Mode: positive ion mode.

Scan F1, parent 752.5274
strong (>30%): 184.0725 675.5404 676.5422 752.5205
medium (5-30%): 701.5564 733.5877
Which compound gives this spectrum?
Best ion formula, uncertain: C42H75NO8P+. This scan alone may not settle the call. Elutes at 315 s.
Assigned peaks: 752.5205 = C42H75NO8P+ (precursor); 184.0725 = C5H15NO4P+

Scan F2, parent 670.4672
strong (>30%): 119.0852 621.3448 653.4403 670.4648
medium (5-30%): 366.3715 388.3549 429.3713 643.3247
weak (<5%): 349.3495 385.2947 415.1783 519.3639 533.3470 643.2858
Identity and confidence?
C40H64NO7+; most likely C40H60O7 as [M+NH4]+. No structure assigned. This scan alone may not settle the call. Elutes at 326 s.
Ranked candidates for C40H60O7 [M+NH4]+: 27% CCCCCCCCCCCCCCCCCC(=O)OCC(O)C1OC(c2ccc(C)cc2)OC2COC(c3ccc(C)cc3)OC21; 73% other
Assigned peaks: 670.4648 = C40H64NO7+ (precursor); 653.4403 = C40H61O7+ (NH3 lost); 519.3639 = C31H51O6+ (C9H13NO lost); 429.3713 = C29H49O2+; 366.3715 = C24H48NO+; 119.0852 = C9H11+

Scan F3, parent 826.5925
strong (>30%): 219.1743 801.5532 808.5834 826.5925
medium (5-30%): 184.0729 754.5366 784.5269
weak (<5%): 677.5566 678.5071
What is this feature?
Best ion formula, uncertain: C46H85NO9P+. Class: Glycerophospholipids. This ion alone may not settle the call. Elutes at 332 s.
Assigned peaks: 826.5925 = C46H85NO9P+ (precursor); 808.5834 = C46H83NO8P+ (H2O lost); 754.5366 = C42H77NO8P+ (C4H8O lost); 219.1743 = C15H23O+; 184.0729 = C5H15NO4P+

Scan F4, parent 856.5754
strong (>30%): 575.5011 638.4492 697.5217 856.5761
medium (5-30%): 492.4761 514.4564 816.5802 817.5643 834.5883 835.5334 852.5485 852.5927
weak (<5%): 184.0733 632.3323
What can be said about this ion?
Likely the lipid Hex2Cer 32:1;O2 (C44H83NO13, [M+Na]+). This ion alone may not settle the call. Elutes at 313 s.
Assigned peaks: 856.5761 = C44H83NNaO13+ (precursor); 638.4492 = C32H64NO11+; 514.4564 = C32H61NNaO2+

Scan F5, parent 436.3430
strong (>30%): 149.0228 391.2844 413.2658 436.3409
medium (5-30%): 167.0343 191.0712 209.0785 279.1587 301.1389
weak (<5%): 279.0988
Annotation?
C26H46NO4+; most likely C26H42O4 as [M+NH4]+. No structure assigned. Class: Benzene and substituted derivatives. This scan alone may not settle the call. Elutes at 318 s.
Assigned peaks: 436.3409 = C26H46NO4+ (precursor); 391.2844 = C24H39O4+ (C2H7N lost); 279.1587 = C16H23O4+ (C10H23N lost); 191.0712 = C11H11O3+; 167.0343 = C8H7O4+; 149.0228 = C8H5O3+

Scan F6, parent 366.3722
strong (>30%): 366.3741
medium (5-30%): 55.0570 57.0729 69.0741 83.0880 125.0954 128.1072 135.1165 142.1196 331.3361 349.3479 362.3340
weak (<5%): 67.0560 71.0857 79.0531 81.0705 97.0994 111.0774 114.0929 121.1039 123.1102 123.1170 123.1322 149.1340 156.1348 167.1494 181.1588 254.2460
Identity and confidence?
The ion is C24H48NO+. This scan alone may not settle the call. Elutes at 325 s.

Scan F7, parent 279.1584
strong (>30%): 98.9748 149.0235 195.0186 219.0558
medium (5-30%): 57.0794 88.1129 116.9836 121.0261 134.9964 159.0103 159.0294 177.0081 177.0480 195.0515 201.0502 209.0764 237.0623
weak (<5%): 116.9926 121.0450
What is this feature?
C16H23O4+; most likely C16H22O4 as [M+H]+. No structure assigned. Some main peaks are unassigned, so the spectrum may be mixed. Elutes at 317 s.

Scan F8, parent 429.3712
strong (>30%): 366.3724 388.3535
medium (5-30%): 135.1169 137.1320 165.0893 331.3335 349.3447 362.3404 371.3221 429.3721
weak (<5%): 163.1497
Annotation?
The ion is C29H49O2+. This scan alone may not settle the call. Some main peaks are unassigned, so the spectrum may be mixed. Elutes at 325 s.

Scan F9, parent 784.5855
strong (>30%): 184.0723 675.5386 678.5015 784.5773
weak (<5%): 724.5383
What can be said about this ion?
C44H83NO8P+; most likely C44H82NO8P as [M+H]+. No structure assigned. Elutes at 321 s.
Assigned peaks: 784.5773 = C44H83NO8P+ (precursor); 678.5015 = C36H73NO8P+ (C8H10 lost); 184.0723 = C5H15NO4P+

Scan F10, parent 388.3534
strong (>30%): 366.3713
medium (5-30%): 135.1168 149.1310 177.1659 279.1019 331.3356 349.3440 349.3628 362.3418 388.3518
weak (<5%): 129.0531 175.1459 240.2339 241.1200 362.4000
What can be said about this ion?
The ion is C24H47NNaO+. This ion alone may not settle the call. Some main peaks are unassigned, so the spectrum may be mixed. Elutes at 325 s.

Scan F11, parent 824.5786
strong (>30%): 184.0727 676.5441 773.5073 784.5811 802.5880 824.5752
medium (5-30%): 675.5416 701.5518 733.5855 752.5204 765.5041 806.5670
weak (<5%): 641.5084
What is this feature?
C46H83NO9P+; most likely C46H82NO9P as [M+H]+. No structure assigned. Class: Glycerophospholipids. This scan alone may not settle the call. Elutes at 316 s.
Assigned peaks: 824.5752 = C46H83NO9P+ (precursor); 806.5670 = C46H81NO8P+ (H2O lost); 765.5041 = C43H74O9P+ (C3H9N lost); 752.5204 = C42H75NO8P+ (C4H8O lost); 733.5855 = C45H82O5P+ (CHNO4 lost); 676.5441 = C41H75NO4P+ (C5H8O5 lost); 184.0727 = C5H15NO4P+

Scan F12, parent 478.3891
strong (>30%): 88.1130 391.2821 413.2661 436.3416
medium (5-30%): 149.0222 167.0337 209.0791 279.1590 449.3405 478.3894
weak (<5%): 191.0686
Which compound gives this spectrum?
Best ion formula, uncertain: C29H52NO4+. Elutes at 319 s.
Assigned peaks: 478.3894 = C29H52NO4+ (precursor); 436.3416 = C26H46NO4+ (C3H6 lost); 391.2821 = C24H39O4+ (C5H13N lost); 279.1590 = C16H23O4+ (C13H29N lost); 209.0791 = C11H13O4+; 191.0686 = C11H11O3+; 167.0337 = C8H7O4+; 149.0222 = C8H5O3+; 88.1130 = C5H14N+

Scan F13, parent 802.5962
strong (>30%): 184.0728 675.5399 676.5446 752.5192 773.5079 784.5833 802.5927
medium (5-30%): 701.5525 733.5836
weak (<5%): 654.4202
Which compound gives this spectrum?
Best ion formula, uncertain: C44H85NO9P+. This scan alone may not settle the call. Elutes at 316 s.
Assigned peaks: 802.5927 = C44H85NO9P+ (precursor); 784.5833 = C44H83NO8P+ (H2O lost); 676.5446 = C41H75NO4P+ (C3H10O5 lost); 184.0728 = C5H15NO4P+

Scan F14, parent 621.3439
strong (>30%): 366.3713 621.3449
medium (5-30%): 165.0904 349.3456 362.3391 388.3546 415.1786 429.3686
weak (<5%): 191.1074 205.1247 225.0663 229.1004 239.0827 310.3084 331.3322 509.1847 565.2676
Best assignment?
Reads as siloxane background ion. This scan alone may not settle the call. Elutes at 325 s.

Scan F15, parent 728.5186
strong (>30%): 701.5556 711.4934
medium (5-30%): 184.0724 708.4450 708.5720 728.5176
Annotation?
Best ion formula, uncertain: C40H75NO8P+. This scan alone may not settle the call. Elutes at 326 s.

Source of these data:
Source: Homo sapiens
Study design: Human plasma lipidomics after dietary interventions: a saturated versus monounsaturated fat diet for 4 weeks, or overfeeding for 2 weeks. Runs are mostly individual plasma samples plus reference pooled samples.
Material: plasma
Project: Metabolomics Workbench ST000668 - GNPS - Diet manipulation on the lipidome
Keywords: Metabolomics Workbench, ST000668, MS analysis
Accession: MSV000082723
